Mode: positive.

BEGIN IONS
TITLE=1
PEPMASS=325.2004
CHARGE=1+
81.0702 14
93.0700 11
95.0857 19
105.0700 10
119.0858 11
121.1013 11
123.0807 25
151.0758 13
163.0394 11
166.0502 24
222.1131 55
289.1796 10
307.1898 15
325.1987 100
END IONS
Neutral losses: H2O to 307.1898, 2 H2O to 289.1796. Fragments with one fitting formula: 123.0807 C8H11O+, 121.1013 C9H13+, 119.0858 C9H11+, 105.0700 C8H9+, 95.0857 C7H11+, 93.0700 C7H9+, 81.0702 C6H9+. Formula: undetermined. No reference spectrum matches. Retention time: 590 s.

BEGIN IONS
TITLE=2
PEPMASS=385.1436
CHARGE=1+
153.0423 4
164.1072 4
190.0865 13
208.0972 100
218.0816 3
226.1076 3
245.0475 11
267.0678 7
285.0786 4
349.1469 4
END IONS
Tentative composition C17H25N2O6S+. Retention time: 595 s.
Annotated peaks: 164.1072 = C10H14NO+; 190.0865 = C11H12NO2+ (loss of C6H13NO4S); 208.0972 = C11H14NO3+ (loss of C6H11NO3S); 245.0475 = C10H13O5S+ (loss of C7H12N2O); 267.0678 = C13H15O4S+ (loss of C4H10N2O2)

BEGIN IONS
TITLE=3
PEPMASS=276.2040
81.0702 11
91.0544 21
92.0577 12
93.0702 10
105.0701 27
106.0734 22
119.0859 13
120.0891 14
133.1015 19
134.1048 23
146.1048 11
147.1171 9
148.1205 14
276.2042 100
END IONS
Tentative composition C18H27O2+. What was isolated is the M+1 isotope of that ion. Retention time: 598 s.

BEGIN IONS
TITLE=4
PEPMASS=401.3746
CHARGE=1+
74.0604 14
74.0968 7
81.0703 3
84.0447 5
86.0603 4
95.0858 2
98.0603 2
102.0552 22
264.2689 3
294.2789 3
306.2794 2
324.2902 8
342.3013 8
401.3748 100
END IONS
Tentative composition C23H49N2O3+. Retention time: 598 s.
Annotated peaks: 74.0604 = C3H8NO+; 74.0968 = C4H12N+; 81.0703 = C6H9+; 84.0447 = C4H6NO+; 86.0603 = C4H8NO+; 95.0858 = C7H11+; 98.0603 = C5H8NO+; 102.0552 = C4H8NO2+; 306.2794 = C20H36NO+ (loss of C3H13NO2); 324.2902 = C20H38NO2+ (loss of C3H11NO); 342.3013 = C20H40NO3+ (loss of C3H9N); 401.3748 = precursor

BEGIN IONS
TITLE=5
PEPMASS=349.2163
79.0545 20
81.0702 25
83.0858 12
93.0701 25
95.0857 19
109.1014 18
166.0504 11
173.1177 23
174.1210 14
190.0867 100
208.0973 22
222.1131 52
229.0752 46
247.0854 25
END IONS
Fragments with one fitting formula: 173.1177 C9H17O3+, 109.1014 C8H13+, 95.0857 C7H11+, 93.0701 C7H9+, 83.0858 C6H11+, 81.0702 C6H9+, 79.0545 C6H7+. Formula: undetermined. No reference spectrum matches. Retention time: 598 s.

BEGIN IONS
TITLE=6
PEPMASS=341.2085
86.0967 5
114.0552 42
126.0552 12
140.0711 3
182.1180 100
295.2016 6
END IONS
C17H29N2O5+; most likely C17H28N2O5 as [M+H]+. No structure assigned. Class: Carboxylic acids and derivatives. Retention time: 602 s.
Annotated peaks: 86.0967 = C5H12N+; 114.0552 = C5H8NO2+; 126.0552 = C6H8NO2+; 182.1180 = C10H16NO2+ (loss of C7H13NO3); 295.2016 = C16H27N2O3+ (loss of CH2O2)

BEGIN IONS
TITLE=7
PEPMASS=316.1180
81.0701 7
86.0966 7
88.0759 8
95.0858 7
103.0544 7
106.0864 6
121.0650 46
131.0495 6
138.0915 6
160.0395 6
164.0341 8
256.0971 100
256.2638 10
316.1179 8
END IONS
Tentative composition C17H18NO5+. Retention time: 603 s.
Annotated peaks: 81.0701 = C6H9+; 86.0966 = C5H12N+; 88.0759 = C4H10NO+; 95.0858 = C7H11+; 103.0544 = C8H7+; 121.0650 = C8H9O+ (loss of C9H9NO4); 131.0495 = C9H7O+ (loss of C8H11NO4); 138.0915 = C8H12NO+ (loss of C9H6O4); 160.0395 = C9H6NO2+ (loss of C8H12O3); 164.0341 = C8H6NO3+ (loss of C9H12O2); 256.0971 = C15H14NO3+ (loss of C2H4O2); 316.1179 = precursor

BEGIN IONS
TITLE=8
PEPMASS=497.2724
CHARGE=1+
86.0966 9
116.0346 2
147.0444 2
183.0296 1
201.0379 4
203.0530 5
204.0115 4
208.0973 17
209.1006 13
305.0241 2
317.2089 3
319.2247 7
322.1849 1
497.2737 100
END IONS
Neutral losses: C6H12O6 to 317.2089. Fragments with one fitting formula: 116.0346 C4H6NO3+, 86.0966 C5H12N+. Formula: undetermined. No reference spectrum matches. Retention time: 609 s.

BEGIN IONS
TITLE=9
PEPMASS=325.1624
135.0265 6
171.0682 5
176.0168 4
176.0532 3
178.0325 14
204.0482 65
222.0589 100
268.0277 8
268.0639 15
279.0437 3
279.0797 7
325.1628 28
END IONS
Tentative composition C15H26NaO6+. The call may need more than this one scan. Some main peaks are unassigned, so the spectrum may be mixed. Retention time: 609 s.

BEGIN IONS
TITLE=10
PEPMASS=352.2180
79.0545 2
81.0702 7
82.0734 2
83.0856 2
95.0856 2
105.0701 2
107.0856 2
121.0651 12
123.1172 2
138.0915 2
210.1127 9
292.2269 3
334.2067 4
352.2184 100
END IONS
Neutral losses: H2O to 334.2067. Fragments with one fitting formula: 138.0915 C8H12NO+, 123.1172 C9H15+, 121.0651 C8H9O+, 107.0856 C8H11+, 105.0701 C8H9+, 95.0856 C7H11+, 83.0856 C6H11+, 81.0702 C6H9+, 79.0545 C6H7+. Formula: undetermined. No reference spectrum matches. Retention time: 617 s.

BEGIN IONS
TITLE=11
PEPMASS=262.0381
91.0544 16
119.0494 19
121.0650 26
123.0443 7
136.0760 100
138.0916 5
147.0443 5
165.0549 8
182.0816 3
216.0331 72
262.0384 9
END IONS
Likely tyrosine O-sulfate, NC(Cc1ccc(OS(=O)(=O)O)cc1)C(=O)O (C9H11NO6S, [M+H]+). Class: Carboxylic acids and derivatives. Retention time: 623 s.
Annotated peaks: 91.0544 = C7H7+ benzyl/tropylium; 119.0494 = C8H7O+ (loss of CH5NO5S); 121.0650 = C8H9O+ (loss of CH3NO5S); 123.0443 = C7H7O2+ (loss of C2H5NO4S); 136.0760 = C8H10NO+ tyrosine immonium; 138.0916 = C8H12NO+ (loss of CO5S); 165.0549 = C9H9O3+ (loss of H3NO3S); 216.0331 = C8H10NO4S+ (loss of CH2O2); 262.0384 = precursor
Possible structures for C9H11NO6S [M+H]+ (probability): tyrosine O-sulfate, NC(Cc1ccc(OS(=O)(=O)O)cc1)C(=O)O (0.77); none of these (0.23)

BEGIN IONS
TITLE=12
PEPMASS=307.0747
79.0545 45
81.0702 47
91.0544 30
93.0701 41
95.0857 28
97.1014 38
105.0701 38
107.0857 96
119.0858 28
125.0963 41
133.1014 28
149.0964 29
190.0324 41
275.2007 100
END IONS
Fragments with one fitting formula: 149.0964 C10H13O+, 133.1014 C10H13+, 125.0963 C8H13O+, 119.0858 C9H11+, 107.0857 C8H11+, 105.0701 C8H9+, 97.1014 C7H13+, 95.0857 C7H11+, 93.0701 C7H9+, 91.0544 C7H7+, 81.0702 C6H9+, 79.0545 C6H7+. Formula: undetermined. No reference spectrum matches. Retention time: 626 s.

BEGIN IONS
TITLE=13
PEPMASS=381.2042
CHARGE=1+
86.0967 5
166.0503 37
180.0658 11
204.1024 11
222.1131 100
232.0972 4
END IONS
Tentative composition C22H30NaO4+. This scan alone may not settle the call. Some main peaks are unassigned, so the spectrum may be mixed. Retention time: 631 s.

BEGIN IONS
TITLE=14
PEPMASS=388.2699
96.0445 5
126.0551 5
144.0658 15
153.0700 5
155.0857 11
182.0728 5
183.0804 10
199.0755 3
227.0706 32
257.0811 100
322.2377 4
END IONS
Composition C20H38NO6+; not identified further. Another ion of the same compound would help confirm this. Some main peaks are unassigned, so the spectrum may be mixed. Retention time: 638 s.

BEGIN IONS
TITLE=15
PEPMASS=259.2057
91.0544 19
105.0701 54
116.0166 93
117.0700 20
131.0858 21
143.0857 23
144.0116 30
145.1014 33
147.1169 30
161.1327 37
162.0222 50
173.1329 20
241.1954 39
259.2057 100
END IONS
Composition C18H27O+; not identified further. Retention time: 644 s.
Annotated peaks: 91.0544 = C7H7+ (loss of C11H20O); 105.0701 = C8H9+ (loss of C10H18O); 117.0700 = C9H9+ (loss of C9H18O); 131.0858 = C10H11+ (loss of C8H16O); 143.0857 = C11H11+ (loss of C7H16O); 145.1014 = C11H13+ (loss of C7H14O); 147.1169 = C11H15+ (loss of C7H12O); 161.1327 = C12H17+ (loss of C6H10O); 173.1329 = C13H17+ (loss of C5H10O); 241.1954 = C18H25+ (loss of H2O); 259.2057 = precursor

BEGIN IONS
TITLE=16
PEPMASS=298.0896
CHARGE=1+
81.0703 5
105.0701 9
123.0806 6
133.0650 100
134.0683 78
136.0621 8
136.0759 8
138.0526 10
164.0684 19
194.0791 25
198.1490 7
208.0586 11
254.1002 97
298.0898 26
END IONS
Tentative composition C11H17NNaO7+. Another ion of the same compound would help confirm this. Retention time: 651 s.
Annotated peaks: 81.0703 = C6H9+; 105.0701 = C8H9+ (loss of C3H8NNaO7); 123.0806 = C8H11O+ (loss of C3H6NNaO6); 133.0650 = C9H9O+ (loss of C2H8NNaO6); 136.0759 = C8H10NO+ (loss of C3H7NaO6); 138.0526 = C5H9NNaO2+ (loss of C6H8O5); 164.0684 = C7H11NNaO2+ (loss of C4H6O5); 194.0791 = C8H13NNaO3+ (loss of C3H4O4); 208.0586 = C8H11NNaO4+ (loss of C3H6O3); 254.1002 = C10H17NNaO5+ (loss of CO2); 298.0898 = precursor

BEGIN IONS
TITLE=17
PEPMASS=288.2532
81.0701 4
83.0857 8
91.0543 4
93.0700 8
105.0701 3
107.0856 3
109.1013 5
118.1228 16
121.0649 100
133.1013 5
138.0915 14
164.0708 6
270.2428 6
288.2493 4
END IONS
Tentative composition C16H34NO3+. Retention time: 651 s.
Annotated peaks: 83.0857 = C6H11+; 91.0543 = C7H7+ (loss of C9H27NO3); 93.0700 = C7H9+ (loss of C9H25NO3); 109.1013 = C8H13+ (loss of C8H21NO3); 118.1228 = C6H16NO+ (loss of C10H18O2); 121.0649 = C8H9O+ (loss of C8H25NO2); 133.1013 = C10H13+ (loss of C6H21NO3); 138.0915 = C8H12NO+ (loss of C8H22O2); 270.2428 = C16H32NO2+ (loss of H2O)

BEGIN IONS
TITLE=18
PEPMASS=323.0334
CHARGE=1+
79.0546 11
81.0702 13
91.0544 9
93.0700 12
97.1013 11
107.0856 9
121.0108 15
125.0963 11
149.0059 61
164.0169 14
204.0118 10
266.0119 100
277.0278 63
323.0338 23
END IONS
Neutral losses: CH2O2 to 277.0278. Tentative formulas, best first: C13H11N2O6S+, score 0.52; C14H12FN2O2S2+, score 0.45. The first would be C13H10N2O6S as [M+H]+. If C13H11N2O6S+: assigned ions: 277.0278 C12H9N2O4S+, 266.0119 C11H8NO5S+, 204.0118 C10H6NO2S+, 164.0169 C8H6NOS+, 149.0059 C8H5OS+, 121.0108 C7H5S+, 91.0544 C7H7+, 79.0546 C6H7+. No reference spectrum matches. Retention time: 654 s.

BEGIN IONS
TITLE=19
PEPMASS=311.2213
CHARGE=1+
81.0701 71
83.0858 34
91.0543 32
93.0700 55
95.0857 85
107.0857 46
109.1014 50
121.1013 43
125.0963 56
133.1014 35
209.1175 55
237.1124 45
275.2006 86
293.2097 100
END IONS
Composition C18H31O4+; not identified further. Retention time: 662 s.
Annotated peaks: 81.0701 = C6H9+; 83.0858 = C6H11+; 91.0543 = C7H7+; 93.0700 = C7H9+; 95.0857 = C7H11+; 107.0857 = C8H11+; 109.1014 = C8H13+; 121.1013 = C9H13+ (loss of C9H18O4); 125.0963 = C8H13O+ (loss of C10H18O3); 133.1014 = C10H13+ (loss of C8H18O4); 209.1175 = C12H17O3+ (loss of C6H14O); 275.2006 = C18H27O2+ (loss of 2 H2O)

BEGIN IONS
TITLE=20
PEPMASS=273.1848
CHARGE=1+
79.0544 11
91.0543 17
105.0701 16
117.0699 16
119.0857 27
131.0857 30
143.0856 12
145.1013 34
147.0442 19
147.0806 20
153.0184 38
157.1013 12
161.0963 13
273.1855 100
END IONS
Composition C18H25O2+; not identified further. Retention time: 689 s.
Annotated peaks: 79.0544 = C6H7+ (loss of C12H18O2); 91.0543 = C7H7+ (loss of C11H18O2); 105.0701 = C8H9+ (loss of C10H16O2); 117.0699 = C9H9+ (loss of C9H16O2); 119.0857 = C9H11+ (loss of C9H14O2); 131.0857 = C10H11+ (loss of C8H14O2); 143.0856 = C11H11+ (loss of C7H14O2); 145.1013 = C11H13+ (loss of C7H12O2); 147.0442 = C9H7O2+ (loss of C9H18); 147.0806 = C10H11O+ (loss of C8H14O); 157.1013 = C12H13+ (loss of C6H12O2); 161.0963 = C11H13O+ (loss of C7H12O); 273.1855 = precursor

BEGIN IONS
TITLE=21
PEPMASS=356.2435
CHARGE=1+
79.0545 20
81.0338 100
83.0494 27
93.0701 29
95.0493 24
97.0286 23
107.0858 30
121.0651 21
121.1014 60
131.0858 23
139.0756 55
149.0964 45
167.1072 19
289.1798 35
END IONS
Tentative composition C19H34NO5+. Retention time: 692 s.
Annotated peaks: 79.0545 = C6H7+; 81.0338 = C5H5O+; 83.0494 = C5H7O+; 93.0701 = C7H9+; 95.0493 = C6H7O+; 97.0286 = C5H5O2+; 107.0858 = C8H11+; 121.0651 = C8H9O+; 121.1014 = C9H13+; 131.0858 = C10H11+; 139.0756 = C8H11O2+; 149.0964 = C10H13O+; 167.1072 = C10H15O2+ (loss of C9H19NO3); 289.1798 = C18H25O3+ (loss of CH9NO2)

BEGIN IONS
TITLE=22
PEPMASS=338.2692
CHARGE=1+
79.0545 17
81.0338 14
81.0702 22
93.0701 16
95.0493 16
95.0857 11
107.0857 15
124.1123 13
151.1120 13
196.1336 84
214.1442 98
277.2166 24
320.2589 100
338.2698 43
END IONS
A weak lead: NAE 18:3;O, C20H35NO3, [M+H]+. Retention time: 697 s.
Annotated peaks: 79.0545 = C6H7+; 81.0338 = C5H5O+; 81.0702 = C6H9+; 93.0701 = C7H9+; 95.0493 = C6H7O+; 95.0857 = C7H11+; 107.0857 = C8H11+; 124.1123 = C8H14N+; 151.1120 = C10H15O+ (loss of C10H21NO2); 196.1336 = C11H18NO2+ (loss of C9H18O); 214.1442 = C11H20NO3+ (loss of C9H16); 277.2166 = C18H29O2+ (loss of C2H7NO); 320.2589 = C20H34NO2+ (loss of H2O); 338.2698 = precursor

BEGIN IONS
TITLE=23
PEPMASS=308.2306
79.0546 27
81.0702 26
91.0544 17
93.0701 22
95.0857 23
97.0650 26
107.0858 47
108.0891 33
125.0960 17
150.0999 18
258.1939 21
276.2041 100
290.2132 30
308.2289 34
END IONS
Composition C19H31O3+; not identified further. What was isolated is the M+1 isotope of that ion. Retention time: 702 s.

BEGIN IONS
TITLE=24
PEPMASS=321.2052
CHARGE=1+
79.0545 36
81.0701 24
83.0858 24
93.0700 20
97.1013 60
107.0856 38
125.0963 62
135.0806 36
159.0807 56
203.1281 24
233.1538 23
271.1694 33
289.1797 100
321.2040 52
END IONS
Neutral losses: CH4O to 289.1797. Tentative formulas, best first: C19H29O4+, score 0.52. The first would be C19H28O4 as [M+H]+. If C19H29O4+: assigned ions: 289.1797 C18H25O3+, 271.1694 C18H23O2+, 233.1538 C15H21O2+, 203.1281 C10H19O4+, 159.0807 C11H11O+, 135.0806 C9H11O+, 125.0963 C8H13O+, 107.0856 C8H11+, 97.1013 C7H13+, 93.0700 C7H9+, 83.0858 C6H11+, 81.0701 C6H9+, 79.0545 C6H7+. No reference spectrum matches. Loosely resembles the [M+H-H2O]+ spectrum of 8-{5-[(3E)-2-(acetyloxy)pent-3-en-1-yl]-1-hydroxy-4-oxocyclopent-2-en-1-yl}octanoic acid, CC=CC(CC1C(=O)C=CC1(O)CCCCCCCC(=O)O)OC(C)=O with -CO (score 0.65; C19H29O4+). Retention time: 709 s.

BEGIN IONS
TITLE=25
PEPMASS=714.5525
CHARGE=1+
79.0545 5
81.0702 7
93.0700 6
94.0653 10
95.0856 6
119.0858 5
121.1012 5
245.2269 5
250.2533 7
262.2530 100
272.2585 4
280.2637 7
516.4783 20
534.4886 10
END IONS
A weak lead: HexCer 34:2;O3, C40H75NO9, [M+H]+. Retention time: 713 s.
Annotated peaks: 79.0545 = C6H7+; 81.0702 = C6H9+; 93.0700 = C7H9+; 94.0653 = C6H8N+; 95.0856 = C7H11+; 119.0858 = C9H11+; 121.1012 = C9H13+; 245.2269 = C18H29+; 250.2533 = C17H32N+; 262.2530 = C18H32N+; 272.2585 = C16H34NO2+; 280.2637 = C18H34NO+; 516.4783 = C34H62NO2+ (loss of C6H14O7); 534.4886 = C34H64NO3+ (loss of C6H12O6)

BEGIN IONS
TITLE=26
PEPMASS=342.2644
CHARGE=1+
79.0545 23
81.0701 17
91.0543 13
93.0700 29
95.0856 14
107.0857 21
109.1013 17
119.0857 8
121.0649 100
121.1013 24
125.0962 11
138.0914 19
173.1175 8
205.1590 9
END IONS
Tentative composition C19H36NO4+. Retention time: 717 s.
Annotated peaks: 79.0545 = C6H7+; 81.0701 = C6H9+; 91.0543 = C7H7+; 93.0700 = C7H9+; 95.0856 = C7H11+; 107.0857 = C8H11+; 109.1013 = C8H13+; 119.0857 = C9H11+; 121.0649 = C8H9O+; 121.1013 = C9H13+; 125.0962 = C8H13O+; 138.0914 = C8H12NO+; 173.1175 = C9H17O3+ (loss of C10H19NO)

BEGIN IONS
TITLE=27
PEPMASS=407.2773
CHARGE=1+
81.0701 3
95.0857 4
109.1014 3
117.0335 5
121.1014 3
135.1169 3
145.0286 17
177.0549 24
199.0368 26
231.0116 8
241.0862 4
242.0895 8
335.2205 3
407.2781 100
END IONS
Tentative composition C24H39O5+. This scan alone may not settle the call. Retention time: 721 s.
Annotated peaks: 81.0701 = C6H9+; 95.0857 = C7H11+; 109.1014 = C8H13+; 117.0335 = C8H5O+; 121.1014 = C9H13+; 135.1169 = C10H15+; 145.0286 = C9H5O2+; 177.0549 = C10H9O3+; 407.2781 = precursor

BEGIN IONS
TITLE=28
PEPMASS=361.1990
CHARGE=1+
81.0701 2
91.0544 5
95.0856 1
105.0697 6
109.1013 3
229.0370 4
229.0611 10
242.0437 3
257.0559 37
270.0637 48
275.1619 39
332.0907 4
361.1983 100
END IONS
Tentative composition C19H30NaO5+. Retention time: 722 s.

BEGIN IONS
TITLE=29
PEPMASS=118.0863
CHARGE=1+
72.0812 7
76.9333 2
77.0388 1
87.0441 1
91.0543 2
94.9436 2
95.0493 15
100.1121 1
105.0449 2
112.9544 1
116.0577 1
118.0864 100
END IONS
Tentative composition C5H12NO2+. The call may need more than this one scan. Retention time: 723 s.

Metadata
Sample origin: Solanum lycopersicum
Mass spectrometer: Q Exactive
Sample: material: Endocarp; method: Scherzo column, positive ESI, Q Exactive; extract: methanol-water (1:1)
Title: Tomato Endophyte Positive Mode
